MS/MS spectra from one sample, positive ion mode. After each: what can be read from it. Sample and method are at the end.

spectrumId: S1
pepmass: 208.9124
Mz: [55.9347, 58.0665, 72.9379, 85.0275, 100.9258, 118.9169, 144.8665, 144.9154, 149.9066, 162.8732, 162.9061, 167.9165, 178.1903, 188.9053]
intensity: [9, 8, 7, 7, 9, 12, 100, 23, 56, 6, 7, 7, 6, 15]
Reads as inorganic or metal-containing ion. Estimated probability 0.65.

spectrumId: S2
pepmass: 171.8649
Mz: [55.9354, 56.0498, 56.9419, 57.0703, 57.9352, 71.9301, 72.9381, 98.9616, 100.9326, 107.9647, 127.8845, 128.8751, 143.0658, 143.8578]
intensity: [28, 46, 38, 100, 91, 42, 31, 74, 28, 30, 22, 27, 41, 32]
Reads as inorganic or metal-containing ion. Estimated probability 0.65.

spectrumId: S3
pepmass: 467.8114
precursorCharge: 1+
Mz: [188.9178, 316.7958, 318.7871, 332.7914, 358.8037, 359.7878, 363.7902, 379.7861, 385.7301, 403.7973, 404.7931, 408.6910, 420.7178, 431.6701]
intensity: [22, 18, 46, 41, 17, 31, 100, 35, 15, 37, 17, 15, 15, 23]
Reads as inorganic or metal-containing ion. Estimated probability 0.65.

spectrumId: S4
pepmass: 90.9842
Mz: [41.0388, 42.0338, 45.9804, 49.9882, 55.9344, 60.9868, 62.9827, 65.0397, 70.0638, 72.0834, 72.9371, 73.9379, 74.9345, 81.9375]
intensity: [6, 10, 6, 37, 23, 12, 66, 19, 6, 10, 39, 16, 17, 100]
Reads as inorganic or metal-containing ion. Estimated probability 0.80.

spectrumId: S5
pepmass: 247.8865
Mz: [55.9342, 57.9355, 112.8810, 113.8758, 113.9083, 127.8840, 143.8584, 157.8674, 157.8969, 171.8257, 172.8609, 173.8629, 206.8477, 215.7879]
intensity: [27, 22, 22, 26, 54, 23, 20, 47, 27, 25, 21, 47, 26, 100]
Reads as inorganic or metal-containing ion. Estimated probability 0.65.

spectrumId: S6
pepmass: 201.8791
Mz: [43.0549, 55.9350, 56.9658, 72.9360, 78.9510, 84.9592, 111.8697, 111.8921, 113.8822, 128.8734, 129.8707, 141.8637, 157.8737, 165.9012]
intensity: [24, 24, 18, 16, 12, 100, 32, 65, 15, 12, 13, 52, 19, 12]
Reads as inorganic or metal-containing ion. Estimated probability 0.65.

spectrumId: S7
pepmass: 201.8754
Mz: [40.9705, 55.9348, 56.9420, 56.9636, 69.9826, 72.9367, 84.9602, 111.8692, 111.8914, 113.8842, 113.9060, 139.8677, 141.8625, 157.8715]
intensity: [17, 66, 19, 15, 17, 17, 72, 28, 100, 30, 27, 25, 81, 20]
Reads as inorganic or metal-containing ion. Estimated probability 0.80.

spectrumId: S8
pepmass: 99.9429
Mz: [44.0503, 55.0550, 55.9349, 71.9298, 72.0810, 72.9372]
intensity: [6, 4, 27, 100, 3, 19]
Reads as inorganic or metal-containing ion. Estimated probability 0.80.

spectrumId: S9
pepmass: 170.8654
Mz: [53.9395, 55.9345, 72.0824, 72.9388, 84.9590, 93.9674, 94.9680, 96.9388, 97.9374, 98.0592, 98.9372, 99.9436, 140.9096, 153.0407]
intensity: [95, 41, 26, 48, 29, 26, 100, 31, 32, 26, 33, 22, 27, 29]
Reads as inorganic or metal-containing ion. Estimated probability 0.65.

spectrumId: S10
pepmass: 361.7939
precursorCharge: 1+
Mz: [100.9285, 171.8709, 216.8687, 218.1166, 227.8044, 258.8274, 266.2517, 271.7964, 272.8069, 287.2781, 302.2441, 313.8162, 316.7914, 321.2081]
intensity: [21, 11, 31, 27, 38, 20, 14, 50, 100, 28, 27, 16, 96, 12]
Reads as inorganic or metal-containing ion. Estimated probability 0.65.

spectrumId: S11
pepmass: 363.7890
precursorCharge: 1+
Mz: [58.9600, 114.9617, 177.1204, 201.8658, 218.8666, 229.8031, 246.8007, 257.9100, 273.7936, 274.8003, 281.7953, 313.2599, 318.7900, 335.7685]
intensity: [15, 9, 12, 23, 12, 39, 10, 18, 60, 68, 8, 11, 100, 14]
Reads as inorganic or metal-containing ion. Estimated probability 0.80.

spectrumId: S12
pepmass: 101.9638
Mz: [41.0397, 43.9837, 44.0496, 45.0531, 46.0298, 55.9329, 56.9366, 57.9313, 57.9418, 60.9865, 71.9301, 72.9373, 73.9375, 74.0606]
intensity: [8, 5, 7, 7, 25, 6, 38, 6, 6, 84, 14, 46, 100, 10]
Reads as inorganic or metal-containing ion. Estimated probability 0.80.

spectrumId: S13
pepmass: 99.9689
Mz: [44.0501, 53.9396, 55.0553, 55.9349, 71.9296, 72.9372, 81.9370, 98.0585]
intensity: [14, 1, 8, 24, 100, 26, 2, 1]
Reads as inorganic or metal-containing ion. Estimated probability 0.80.

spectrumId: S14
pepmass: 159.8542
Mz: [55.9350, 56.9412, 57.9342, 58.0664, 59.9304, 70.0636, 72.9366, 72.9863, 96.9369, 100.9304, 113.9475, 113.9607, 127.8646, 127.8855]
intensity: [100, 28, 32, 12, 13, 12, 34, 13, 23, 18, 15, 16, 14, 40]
Reads as inorganic or metal-containing ion. Estimated probability 0.80.

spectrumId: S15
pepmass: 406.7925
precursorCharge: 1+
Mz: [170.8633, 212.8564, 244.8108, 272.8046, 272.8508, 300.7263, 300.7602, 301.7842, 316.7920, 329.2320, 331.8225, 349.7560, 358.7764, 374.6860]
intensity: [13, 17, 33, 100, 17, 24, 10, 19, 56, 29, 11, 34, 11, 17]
Reads as inorganic or metal-containing ion. Estimated probability 0.65.

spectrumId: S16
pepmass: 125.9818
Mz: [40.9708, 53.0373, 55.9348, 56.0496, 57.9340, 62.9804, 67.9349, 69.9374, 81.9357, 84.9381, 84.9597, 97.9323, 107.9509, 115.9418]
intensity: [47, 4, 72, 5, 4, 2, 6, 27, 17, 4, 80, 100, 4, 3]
Reads as inorganic or metal-containing ion. Estimated probability 0.80.

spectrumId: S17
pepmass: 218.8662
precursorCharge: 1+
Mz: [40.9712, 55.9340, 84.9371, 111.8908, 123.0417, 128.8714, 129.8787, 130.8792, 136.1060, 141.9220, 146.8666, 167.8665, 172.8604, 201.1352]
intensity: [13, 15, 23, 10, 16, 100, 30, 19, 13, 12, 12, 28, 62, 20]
Reads as inorganic or metal-containing ion. Estimated probability 0.65.

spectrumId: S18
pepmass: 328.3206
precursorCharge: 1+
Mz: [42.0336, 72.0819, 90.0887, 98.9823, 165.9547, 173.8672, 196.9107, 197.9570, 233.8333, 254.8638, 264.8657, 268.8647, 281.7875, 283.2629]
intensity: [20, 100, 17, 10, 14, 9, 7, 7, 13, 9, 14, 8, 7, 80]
Peaks explained: 283.2629 C18H35O2+, 42.0336 C2H4N+. Ion formula probably C20H42NO2+.

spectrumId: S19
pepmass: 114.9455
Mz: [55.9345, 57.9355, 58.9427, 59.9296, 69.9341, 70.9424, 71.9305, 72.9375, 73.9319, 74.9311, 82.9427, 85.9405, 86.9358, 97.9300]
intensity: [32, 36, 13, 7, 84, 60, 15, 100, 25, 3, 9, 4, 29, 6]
Reads as inorganic or metal-containing ion. Estimated probability 0.80.

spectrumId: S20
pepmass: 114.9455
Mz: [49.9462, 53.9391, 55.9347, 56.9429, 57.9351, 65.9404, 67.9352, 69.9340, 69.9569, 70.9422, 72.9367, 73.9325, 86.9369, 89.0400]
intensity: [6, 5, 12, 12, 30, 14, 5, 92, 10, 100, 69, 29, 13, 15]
Reads as inorganic or metal-containing ion. Estimated probability 0.80.

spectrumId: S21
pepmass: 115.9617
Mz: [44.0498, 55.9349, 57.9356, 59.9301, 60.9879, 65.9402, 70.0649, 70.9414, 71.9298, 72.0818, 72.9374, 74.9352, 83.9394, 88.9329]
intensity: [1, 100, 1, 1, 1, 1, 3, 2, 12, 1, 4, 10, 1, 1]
Reads as inorganic or metal-containing ion. Estimated probability 0.80.

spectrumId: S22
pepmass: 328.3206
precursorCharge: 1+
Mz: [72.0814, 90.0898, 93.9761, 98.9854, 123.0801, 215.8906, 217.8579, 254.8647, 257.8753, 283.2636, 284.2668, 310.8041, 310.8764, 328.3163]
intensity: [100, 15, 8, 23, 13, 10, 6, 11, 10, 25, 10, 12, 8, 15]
Ion formula probably C20H42NO2+. The call may need more than this one scan. Estimated probability 0.74.
Ranked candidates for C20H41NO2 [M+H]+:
  1-(dimethylamino)ethyl hexadecanoate, CCCCCCCCCCCCCCCC(=O)OC(C)N(C)C, p=12%
  2-(dimethylamino)ethyl hexadecanoate, CCCCCCCCCCCCCCCC(=O)OCCN(C)C, p=9%
  none of these, p=79%

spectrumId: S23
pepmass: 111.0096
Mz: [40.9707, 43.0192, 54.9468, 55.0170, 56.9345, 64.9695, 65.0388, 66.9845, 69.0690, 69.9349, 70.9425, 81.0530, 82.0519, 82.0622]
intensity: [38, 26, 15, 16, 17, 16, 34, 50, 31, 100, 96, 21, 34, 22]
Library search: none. No formula scored well. Precursor loses C4H8 to 54.9468.

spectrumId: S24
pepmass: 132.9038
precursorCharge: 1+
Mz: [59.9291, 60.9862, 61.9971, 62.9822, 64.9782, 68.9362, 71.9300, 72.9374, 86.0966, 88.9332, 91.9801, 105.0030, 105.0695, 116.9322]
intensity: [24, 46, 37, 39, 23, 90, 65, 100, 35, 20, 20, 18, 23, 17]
Reads as inorganic or metal-containing ion. Estimated probability 0.65.

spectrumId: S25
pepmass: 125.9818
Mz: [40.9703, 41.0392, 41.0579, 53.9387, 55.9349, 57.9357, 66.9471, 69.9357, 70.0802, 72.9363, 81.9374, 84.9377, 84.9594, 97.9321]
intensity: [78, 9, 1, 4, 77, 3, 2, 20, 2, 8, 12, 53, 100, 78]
Reads as inorganic or metal-containing ion. Estimated probability 0.80.

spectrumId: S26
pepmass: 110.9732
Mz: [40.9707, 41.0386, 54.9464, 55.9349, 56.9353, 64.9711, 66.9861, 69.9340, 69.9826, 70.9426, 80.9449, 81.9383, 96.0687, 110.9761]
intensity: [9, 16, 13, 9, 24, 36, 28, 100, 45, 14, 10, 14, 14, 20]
Reads as inorganic or metal-containing ion. Estimated probability 0.65.

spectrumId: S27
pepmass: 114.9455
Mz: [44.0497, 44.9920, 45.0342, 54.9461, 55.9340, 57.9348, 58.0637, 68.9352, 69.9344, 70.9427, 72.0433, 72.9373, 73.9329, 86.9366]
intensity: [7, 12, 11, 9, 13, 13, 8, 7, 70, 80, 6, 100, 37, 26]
Reads as inorganic or metal-containing ion. Estimated probability 0.80.

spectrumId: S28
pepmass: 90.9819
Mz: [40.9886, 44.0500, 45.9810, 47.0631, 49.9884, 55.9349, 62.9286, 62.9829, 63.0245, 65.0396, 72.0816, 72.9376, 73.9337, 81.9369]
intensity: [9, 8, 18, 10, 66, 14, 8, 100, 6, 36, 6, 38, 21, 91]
Reads as inorganic or metal-containing ion. Estimated probability 0.80.

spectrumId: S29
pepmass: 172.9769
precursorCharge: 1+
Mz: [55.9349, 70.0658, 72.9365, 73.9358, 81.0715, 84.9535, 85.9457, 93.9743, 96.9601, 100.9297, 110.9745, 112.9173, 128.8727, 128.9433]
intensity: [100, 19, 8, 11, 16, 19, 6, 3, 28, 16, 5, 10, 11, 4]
Reads as inorganic or metal-containing ion. Estimated probability 0.65.

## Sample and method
Source: Homo sapiens
MS platform: 6545 Q-TOF LC/MS
Study: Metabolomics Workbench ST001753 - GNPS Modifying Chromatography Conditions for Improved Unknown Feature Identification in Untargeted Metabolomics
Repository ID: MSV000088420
